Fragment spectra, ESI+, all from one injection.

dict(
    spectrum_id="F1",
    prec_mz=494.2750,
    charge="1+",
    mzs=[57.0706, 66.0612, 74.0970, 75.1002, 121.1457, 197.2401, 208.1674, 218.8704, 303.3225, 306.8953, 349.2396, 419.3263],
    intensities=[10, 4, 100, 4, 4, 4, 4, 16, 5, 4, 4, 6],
    ion=["C4H9+", "", "C4H12N+", "", "", "", "", "", "", "", "", ""]
)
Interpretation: Tentative composition C26H40NO8+. A better scan would help confirm this. Elutes at 401 s.

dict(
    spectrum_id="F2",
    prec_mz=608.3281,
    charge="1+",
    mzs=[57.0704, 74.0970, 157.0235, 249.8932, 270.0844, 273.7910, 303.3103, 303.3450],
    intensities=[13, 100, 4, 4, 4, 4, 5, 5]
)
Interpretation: By mass alone: 74.0970 C4H12N+, 57.0704 C4H9+. No formula scored well. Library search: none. Elutes at 448 s.

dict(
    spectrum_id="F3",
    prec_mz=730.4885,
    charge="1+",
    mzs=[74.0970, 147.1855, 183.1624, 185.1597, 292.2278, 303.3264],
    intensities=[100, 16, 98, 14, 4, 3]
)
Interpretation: Ranked ion formulas (unconfirmed): C42H68NO9+ (score 0.53, explains 55%). If right, neutral C42H67NO9, [M+H]+. If C42H68NO9+: assigned ions: 292.2278 C18H30NO2+, 74.0970 C4H12N+. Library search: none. Elutes at 349 s.

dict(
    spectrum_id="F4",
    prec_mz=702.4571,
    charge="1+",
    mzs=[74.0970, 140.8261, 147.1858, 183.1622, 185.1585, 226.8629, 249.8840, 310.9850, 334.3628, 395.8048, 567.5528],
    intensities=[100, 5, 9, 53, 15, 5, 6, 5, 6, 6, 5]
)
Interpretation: By mass alone: 74.0970 C4H12N+. Ranked ion formulas (unconfirmed): C40H64NO9+ (score 0.38, explains 43%). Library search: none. Elutes at 352 s.

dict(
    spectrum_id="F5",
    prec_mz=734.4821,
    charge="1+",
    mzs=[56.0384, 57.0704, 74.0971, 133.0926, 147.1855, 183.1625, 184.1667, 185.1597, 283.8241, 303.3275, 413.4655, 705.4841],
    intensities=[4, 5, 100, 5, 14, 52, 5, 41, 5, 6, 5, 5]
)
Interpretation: By mass alone: 74.0971 C4H12N+, 57.0704 C4H9+. No formula scored well. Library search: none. Elutes at 346 s.

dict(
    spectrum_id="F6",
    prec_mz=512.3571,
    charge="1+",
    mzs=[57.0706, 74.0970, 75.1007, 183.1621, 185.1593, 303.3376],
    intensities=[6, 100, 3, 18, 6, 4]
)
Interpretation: By mass alone: 74.0970 C4H12N+. Ranked ion formulas (unconfirmed): C28H50NO7+ (score 0.15, explains 58%). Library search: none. Elutes at 434 s.

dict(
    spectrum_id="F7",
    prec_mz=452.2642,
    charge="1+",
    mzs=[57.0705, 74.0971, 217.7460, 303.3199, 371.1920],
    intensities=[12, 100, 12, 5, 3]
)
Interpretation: By mass alone: 74.0971 C4H12N+. Ranked ion formulas (unconfirmed): C24H38NO7+ (score 0.12, explains 35%). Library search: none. Elutes at 352 s.

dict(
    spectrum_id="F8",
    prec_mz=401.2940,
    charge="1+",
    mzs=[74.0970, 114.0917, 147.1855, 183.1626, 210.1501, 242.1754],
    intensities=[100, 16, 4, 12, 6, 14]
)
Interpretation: By mass alone: 114.0917 C6H12NO+, 74.0970 C4H12N+. No formula scored well. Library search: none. Elutes at 343 s.

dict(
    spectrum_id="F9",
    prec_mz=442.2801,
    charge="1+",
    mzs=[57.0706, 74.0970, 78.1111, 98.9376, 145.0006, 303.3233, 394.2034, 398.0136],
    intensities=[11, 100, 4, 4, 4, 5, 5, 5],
    ion=["C4H9+", "C4H12N+", "", "", "", "", "", ""]
)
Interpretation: Tentative composition C23H40NO7+. Elutes at 390 s.

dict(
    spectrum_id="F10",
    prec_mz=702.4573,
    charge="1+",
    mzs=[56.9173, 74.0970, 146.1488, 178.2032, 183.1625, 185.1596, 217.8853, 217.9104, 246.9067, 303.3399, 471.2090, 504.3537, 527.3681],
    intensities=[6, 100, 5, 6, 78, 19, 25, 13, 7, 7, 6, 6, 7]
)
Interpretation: By mass alone: 74.0970 C4H12N+. Ranked ion formulas (unconfirmed): C40H64NO9+ (score 0.24, explains 41%). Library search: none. Elutes at 415 s.

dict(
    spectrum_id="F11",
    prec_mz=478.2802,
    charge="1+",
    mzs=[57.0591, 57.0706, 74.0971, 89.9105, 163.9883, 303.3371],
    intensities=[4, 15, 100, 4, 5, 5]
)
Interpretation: By mass alone: 74.0971 C4H12N+. Ranked ion formulas (unconfirmed): C26H40NO7+ (score 0.31, explains 45%). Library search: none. Elutes at 384 s.

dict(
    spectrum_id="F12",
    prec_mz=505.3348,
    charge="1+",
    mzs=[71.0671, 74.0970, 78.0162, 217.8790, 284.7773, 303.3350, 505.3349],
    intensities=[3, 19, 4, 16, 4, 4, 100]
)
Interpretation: Ion formula C24H50NaO9+; adduct and structure open. This ion alone may not settle the call. Elutes at 417 s.

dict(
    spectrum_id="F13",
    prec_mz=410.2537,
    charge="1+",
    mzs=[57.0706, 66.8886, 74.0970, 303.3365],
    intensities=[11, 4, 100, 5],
    ion=["C4H9+", "", "C4H12N+", ""]
)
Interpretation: Tentative composition C22H36NO6+. Elutes at 384 s.
Structure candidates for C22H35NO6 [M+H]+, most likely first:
- CCCCNC(=O)C1OC2OC3(CCCCC3)OC2C2OC3(CCCCC3)OC12 (0.25)
- none of these (0.75)

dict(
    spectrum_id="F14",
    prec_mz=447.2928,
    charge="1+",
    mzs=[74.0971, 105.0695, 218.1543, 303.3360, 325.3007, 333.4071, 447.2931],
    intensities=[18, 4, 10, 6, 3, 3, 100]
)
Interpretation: Ion formula C21H44NaO8+; adduct and structure open. This ion alone may not settle the call. Elutes at 378 s.

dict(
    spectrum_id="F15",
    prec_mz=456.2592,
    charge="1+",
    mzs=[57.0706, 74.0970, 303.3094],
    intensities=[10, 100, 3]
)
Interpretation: By mass alone: 74.0970 C4H12N+. Ranked ion formulas (unconfirmed): C23H38NO8+ (score 0.41, explains 46%). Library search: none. Elutes at 352 s.

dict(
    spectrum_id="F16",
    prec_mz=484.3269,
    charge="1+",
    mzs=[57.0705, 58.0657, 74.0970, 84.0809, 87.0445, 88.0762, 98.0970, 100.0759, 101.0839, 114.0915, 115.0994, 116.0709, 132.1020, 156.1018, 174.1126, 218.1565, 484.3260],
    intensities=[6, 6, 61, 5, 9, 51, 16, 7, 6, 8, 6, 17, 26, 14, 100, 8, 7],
    ion=["C4H9+", "C3H8N+", "C4H12N+", "C5H10N+", "C4H7O2+", "C4H10NO+", "C6H12N+", "C5H10NO+", "", "C6H12NO+", "", "C5H10NO2+", "C6H14NO2+", "C8H14NO2+", "C8H16NO3+", "", "precursor"]
)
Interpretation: Tentative composition C26H46NO7+. Elutes at 361 s.

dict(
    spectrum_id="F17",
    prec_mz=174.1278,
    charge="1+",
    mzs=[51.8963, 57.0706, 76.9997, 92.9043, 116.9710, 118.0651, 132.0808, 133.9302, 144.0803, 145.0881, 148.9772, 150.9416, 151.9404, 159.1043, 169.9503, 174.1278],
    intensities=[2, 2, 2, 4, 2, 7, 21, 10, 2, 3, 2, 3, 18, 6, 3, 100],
    ion=["", "C4H9+", "", "", "", "C8H8N+ loss of C4H8", "C9H10N+ loss of C3H6", "", "C10H10N+ loss of C2H6", "C10H11N+•", "", "", "", "C11H13N+•", "", "precursor"]
)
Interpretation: Likely 2,2,4-Trimethyl-1,2-dihydroquinoline, CC1=CC(C)(C)Nc2ccccc21 (C12H15N, [M+H]+). Class: Quinolines and derivatives. Elutes at 351 s.
Structure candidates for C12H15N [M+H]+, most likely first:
- 2,2,4-Trimethyl-1,2-dihydroquinoline, CC1=CC(C)(C)Nc2ccccc21 (0.81)
- none of these (0.19)

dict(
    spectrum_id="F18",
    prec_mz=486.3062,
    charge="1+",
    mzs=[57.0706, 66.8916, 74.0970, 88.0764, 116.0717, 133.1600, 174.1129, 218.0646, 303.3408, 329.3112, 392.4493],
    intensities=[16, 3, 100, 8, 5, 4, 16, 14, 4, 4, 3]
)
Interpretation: Ranked ion formulas (unconfirmed): C25H44NO8+ (score 0.51, explains 46%). If C25H44NO8+: assigned ions: 174.1129 C8H16NO3+, 57.0706 C4H9+. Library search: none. Elutes at 366 s.

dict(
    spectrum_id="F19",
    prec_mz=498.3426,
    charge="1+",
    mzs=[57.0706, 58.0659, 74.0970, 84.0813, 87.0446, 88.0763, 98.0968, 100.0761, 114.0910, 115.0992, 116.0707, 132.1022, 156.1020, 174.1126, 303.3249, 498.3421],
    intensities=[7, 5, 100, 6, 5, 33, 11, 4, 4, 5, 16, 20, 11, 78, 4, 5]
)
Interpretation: Ranked ion formulas (unconfirmed): C27H48NO7+ (score 0.89, explains 85%). If C27H48NO7+: main product ions: 174.1126 C8H16NO3+, 156.1020 C8H14NO2+, 132.1022 C6H14NO2+, 116.0707 C5H10NO2+, 100.0761 C5H10NO+, 98.0968 C6H12N+, 88.0763 C4H10NO+, 87.0446 C4H7O2+, 84.0813 C5H10N+, 74.0970 C4H12N+, 58.0659 C3H8N+, 57.0706 C4H9+. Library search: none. Elutes at 378 s.

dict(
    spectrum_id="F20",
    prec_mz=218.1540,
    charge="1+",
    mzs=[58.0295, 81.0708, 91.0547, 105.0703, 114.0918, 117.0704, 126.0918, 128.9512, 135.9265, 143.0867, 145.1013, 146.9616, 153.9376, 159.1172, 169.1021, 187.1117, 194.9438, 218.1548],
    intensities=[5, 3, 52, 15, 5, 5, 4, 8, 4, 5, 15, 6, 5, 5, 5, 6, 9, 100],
    ion=["C2H4NO+", "C6H9+", "C7H7+", "C8H9+", "C6H12NO+", "C9H9+", "C7H12NO+ loss of C7H8", "", "", "C11H11+ loss of C3H9NO", "C11H13+ loss of C3H7NO", "", "", "C12H15+ loss of C2H5NO", "C13H13+ loss of CH7NO", "C13H15O+ loss of CH5N", "", "precursor"]
)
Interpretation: Likely formula C14H19NO ([M+H]+, ion C14H20NO+). Elutes at 410 s.

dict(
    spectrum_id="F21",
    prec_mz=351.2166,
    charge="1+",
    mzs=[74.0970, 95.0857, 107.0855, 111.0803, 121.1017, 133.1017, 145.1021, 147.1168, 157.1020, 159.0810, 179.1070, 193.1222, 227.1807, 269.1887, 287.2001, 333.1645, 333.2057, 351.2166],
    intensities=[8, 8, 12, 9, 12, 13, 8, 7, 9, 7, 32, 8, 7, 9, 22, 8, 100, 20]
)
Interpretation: Likely formula C20H30O5 ([M+H]+, ion C20H31O5+). Elutes at 401 s.

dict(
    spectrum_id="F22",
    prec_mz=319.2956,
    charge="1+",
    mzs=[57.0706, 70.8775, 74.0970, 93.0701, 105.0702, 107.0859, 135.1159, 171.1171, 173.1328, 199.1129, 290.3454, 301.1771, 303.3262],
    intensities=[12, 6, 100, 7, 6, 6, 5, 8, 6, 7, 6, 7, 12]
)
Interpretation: By mass alone: 107.0859 C8H11+, 105.0702 C8H9+, 93.0701 C7H9+, 74.0970 C4H12N+. Ranked ion formulas (unconfirmed): C17H39N2O3+ (score 0.27, explains 54%). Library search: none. Elutes at 417 s.

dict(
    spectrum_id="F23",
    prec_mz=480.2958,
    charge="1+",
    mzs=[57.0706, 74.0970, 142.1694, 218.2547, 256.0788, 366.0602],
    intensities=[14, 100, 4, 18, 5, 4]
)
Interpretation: By mass alone: 74.0970 C4H12N+. Ranked ion formulas (unconfirmed): C26H42NO7+ (score 0.14, explains 41%). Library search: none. Elutes at 423 s.

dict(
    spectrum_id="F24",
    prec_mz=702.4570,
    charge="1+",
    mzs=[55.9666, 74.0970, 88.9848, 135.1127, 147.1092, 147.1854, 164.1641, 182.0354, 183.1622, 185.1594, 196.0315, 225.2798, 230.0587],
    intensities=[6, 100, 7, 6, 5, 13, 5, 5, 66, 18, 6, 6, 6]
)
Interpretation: By mass alone: 135.1127 C5H15N2O2+, 74.0970 C4H12N+. No formula scored well. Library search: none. Elutes at 392 s.

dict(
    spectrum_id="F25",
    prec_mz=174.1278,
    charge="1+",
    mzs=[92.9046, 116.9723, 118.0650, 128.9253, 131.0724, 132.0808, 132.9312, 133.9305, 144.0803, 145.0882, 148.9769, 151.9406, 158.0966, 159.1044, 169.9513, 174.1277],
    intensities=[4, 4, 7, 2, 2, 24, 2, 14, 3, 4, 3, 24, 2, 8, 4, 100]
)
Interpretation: Ion formula C12H16N+; adduct and structure open. Elutes at 375 s.

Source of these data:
Source given for the study: environmental samples
Acquired on: Q Exactive HF
Preparation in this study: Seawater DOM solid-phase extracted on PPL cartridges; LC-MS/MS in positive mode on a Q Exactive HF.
Material: seawater dissolved organic matter
Method: LC-MS/MS positive mode, Q Exactive HF
Extract: PPL solid-phase extraction
Setting: incubation experiment E3
Project: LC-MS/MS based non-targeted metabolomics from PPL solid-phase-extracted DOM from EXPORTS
